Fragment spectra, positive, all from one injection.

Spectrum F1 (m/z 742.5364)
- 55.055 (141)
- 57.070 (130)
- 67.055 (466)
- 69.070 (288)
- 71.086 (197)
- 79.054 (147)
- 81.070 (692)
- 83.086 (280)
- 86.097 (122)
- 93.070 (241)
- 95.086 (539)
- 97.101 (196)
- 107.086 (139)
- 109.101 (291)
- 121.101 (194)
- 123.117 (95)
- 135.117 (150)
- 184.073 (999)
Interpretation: Best ion formula, uncertain: C41H77NO8P+. Estimated probability 0.54. Retention 338 s.
Fragment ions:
  55.055 C4H7+
  57.070 C4H9+
  67.055 C5H7+
  69.070 C5H9+
  71.086 C5H11+
  79.054 C6H7+
  81.070 C6H9+
  83.086 C6H11+
  86.097 C5H12N+
  93.070 C7H9+
  95.086 C7H11+
  97.101 C7H13+
  107.086 C8H11+
  109.101 C8H13+
  121.101 C9H13+
  123.117 C9H15+
  135.117 C10H15+
  184.073 C5H15NO4P+

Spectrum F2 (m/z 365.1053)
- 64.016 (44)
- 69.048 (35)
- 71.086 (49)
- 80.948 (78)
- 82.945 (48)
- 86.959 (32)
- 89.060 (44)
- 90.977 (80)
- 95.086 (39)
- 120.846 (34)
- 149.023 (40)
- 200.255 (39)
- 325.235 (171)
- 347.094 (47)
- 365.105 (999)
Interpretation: Best ion formula, uncertain: C12H22NaO11+. This scan alone may not settle the call. Retention 339 s.

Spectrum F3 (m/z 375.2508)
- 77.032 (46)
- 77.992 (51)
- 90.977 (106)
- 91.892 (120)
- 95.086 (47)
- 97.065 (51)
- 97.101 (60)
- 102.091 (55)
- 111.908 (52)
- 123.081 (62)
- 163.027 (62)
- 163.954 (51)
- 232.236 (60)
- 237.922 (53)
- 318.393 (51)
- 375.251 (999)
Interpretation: The ion is C21H36NaO4+. This ion alone may not settle the call. Retention 342 s.

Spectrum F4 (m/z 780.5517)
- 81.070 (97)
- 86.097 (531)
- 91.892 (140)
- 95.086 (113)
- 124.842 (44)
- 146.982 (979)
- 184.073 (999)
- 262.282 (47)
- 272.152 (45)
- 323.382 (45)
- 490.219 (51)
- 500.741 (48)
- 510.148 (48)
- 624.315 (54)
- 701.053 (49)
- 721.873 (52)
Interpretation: Best ion formula, uncertain: C42H80NNaO8P+. Estimated probability 0.88. Retention 336 s.
Fragment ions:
  81.070 C6H9+
  86.097 C5H12N+
  95.086 C7H11+
  146.982 C2H5NaO4P+

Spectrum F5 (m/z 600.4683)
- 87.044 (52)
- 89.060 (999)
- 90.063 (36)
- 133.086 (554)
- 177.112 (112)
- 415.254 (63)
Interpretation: [M+NH4]+ of C30H62O10; probably Polidocanol, CCCCCCCCCCCCOCCOCCOCCOCCOCCOCCOCCOCCOCCO or a near isomer. Class: Organooxygen compounds. Estimated probability 0.85. Retention 340 s.
Ranked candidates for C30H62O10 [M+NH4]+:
  85% Polidocanol, CCCCCCCCCCCCOCCOCCOCCOCCOCCOCCOCCOCCOCCO
  15% other
Fragment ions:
  87.044 C4H7O2+
  89.060 C4H9O2+
  133.086 C6H13O3+
  177.112 C8H17O4+
  415.254 C18H39O10+

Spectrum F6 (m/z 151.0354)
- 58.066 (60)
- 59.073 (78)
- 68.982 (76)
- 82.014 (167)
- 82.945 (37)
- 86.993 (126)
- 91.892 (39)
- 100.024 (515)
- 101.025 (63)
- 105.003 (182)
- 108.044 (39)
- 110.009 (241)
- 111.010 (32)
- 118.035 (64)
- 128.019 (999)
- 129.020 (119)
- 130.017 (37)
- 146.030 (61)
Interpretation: Likely magnesium adduct ion: MgC5H7N2O2+. This scan alone may not settle the call. Estimated probability 0.77. Retention 336 s.

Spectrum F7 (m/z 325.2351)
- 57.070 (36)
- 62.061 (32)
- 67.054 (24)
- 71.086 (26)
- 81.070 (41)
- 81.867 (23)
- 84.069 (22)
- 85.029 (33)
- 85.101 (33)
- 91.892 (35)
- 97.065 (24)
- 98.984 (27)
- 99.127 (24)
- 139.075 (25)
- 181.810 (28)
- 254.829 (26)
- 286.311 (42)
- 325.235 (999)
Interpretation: The ion is C17H34NaO4+. This ion alone may not settle the call. Retention 341 s.

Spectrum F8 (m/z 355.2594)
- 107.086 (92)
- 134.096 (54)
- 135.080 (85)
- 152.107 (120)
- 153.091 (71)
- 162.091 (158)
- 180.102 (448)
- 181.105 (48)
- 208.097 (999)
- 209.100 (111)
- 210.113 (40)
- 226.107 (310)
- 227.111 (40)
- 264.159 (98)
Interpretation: C19H35N2O4+; most likely C19H31NO4 as [M+NH4]+. No structure assigned. Some main peaks are unassigned, so the spectrum may be mixed. Retention 342 s.

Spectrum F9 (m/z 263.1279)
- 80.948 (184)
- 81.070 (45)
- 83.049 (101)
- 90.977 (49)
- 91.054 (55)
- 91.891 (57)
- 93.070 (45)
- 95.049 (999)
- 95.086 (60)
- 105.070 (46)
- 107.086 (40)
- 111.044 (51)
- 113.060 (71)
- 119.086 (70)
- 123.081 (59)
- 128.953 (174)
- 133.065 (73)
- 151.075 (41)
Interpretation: C15H19O4+; most likely C15H18O4 as [M+H]+. No structure assigned. Estimated probability 0.86. Retention 337 s.
Fragment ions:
  81.070 C6H9+
  83.049 C5H7O+
  91.054 C7H7+
  93.070 C7H9+
  95.049 C6H7O+
  95.086 C7H11+
  105.070 C8H9+
  107.086 C8H11+
  111.044 C6H7O2+
  113.060 C6H9O2+
  119.086 C9H11+
  123.081 C8H11O+
  133.065 C9H9O+
  151.075 C9H11O2+

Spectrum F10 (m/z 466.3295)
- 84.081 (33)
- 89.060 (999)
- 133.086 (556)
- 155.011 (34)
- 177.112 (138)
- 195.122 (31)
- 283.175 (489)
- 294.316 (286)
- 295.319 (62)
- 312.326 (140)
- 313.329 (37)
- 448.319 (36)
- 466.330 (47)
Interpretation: A weak lead: LPE O-18:1, C23H48NO6P, [M+H]+. Estimated probability 0.63. Retention 343 s.
Fragment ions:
  294.316 C20H40N+
  312.326 C20H42NO+
  466.330 precursor

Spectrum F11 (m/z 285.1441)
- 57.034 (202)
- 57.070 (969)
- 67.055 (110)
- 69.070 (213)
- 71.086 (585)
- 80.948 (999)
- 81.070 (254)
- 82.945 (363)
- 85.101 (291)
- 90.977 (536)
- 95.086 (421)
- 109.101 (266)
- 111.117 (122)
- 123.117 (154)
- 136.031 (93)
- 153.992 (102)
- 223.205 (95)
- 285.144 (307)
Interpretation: By mass alone: 123.117 C9H15+, 111.117 C8H15+, 109.101 C8H13+, 95.086 C7H11+, 85.101 C6H13+, 81.070 C6H9+, 71.086 C5H11+, 69.070 C5H9+, 67.055 C5H7+. Retention 339 s.

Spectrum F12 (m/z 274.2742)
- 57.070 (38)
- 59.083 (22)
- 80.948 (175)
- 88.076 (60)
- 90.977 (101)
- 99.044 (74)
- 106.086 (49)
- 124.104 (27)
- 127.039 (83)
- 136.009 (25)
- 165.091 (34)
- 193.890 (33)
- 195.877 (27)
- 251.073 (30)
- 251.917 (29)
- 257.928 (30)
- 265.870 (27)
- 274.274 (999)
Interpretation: The ion is C16H36NO2+. This scan alone may not settle the call. Retention 339 s.

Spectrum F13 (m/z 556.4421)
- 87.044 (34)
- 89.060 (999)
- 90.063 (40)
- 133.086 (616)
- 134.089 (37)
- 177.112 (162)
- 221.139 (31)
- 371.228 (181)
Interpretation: [M+NH4]+ of C28H58O9; probably Octaethylene glycol monododecyl ether, CCCCCCCCCCCCOCCOCCOCCOCCOCCOCCOCCOCCO or a near isomer. Class: Organooxygen compounds. Estimated probability 0.74. Retention 340 s.
Ranked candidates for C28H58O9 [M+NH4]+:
  74% Octaethylene glycol monododecyl ether, CCCCCCCCCCCCOCCOCCOCCOCCOCCOCCOCCOCCO
  26% other
Fragment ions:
  89.060 C4H9O2+
  133.086 C6H13O3+
  177.112 C8H17O4+
  371.228 C16H35O9+

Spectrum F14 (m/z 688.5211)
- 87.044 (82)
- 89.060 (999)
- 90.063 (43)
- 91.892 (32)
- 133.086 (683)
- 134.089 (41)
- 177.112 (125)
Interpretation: C34H74NO12+; most likely C34H70O12 as [M+NH4]+. No structure assigned. Class: Organooxygen compounds. Estimated probability 0.85. Retention 337 s.
Ranked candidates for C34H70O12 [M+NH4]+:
  36% CCCCCCCCCCCCOCCOCCOCCOCCOCCOCCOCCOCCOCCOCCOCCO
  4% CCCCCCCCCCC(C)OCCOCCOCCOCCOCCOCCOCCOCCOCCOCCOCCO (in silico)
  60% other
Fragment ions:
  87.044 C4H7O2+
  89.060 C4H9O2+
  133.086 C6H13O3+
  177.112 C8H17O4+

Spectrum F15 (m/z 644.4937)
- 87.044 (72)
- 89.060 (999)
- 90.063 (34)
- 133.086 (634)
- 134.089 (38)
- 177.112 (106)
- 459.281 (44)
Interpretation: C32H70NO11+; most likely C32H66O11 as [M+NH4]+. No structure assigned. Class: Organooxygen compounds. Estimated probability 0.87. Retention 339 s.
Ranked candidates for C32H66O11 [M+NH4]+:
  37% CCCCCCCCCCCCOCCOCCOCCOCCOCCOCCOCCOCCOCCOCCO
  6% CC(C)CC(C)CC(CC(C)C)OCCOCCOCCOCCOCCOCCOCCOCCOCCOCCO
  4% CCCCCCCCCCC(C)OCCOCCOCCOCCOCCOCCOCCOCCOCCOCCO (in silico)
  53% other
Fragment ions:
  87.044 C4H7O2+
  89.060 C4H9O2+
  133.086 C6H13O3+
  177.112 C8H17O4+
  459.281 C20H43O11+

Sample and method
Sample origin: Homo sapiens
Acquired on: Q Exactive
Material: human milk
Accession: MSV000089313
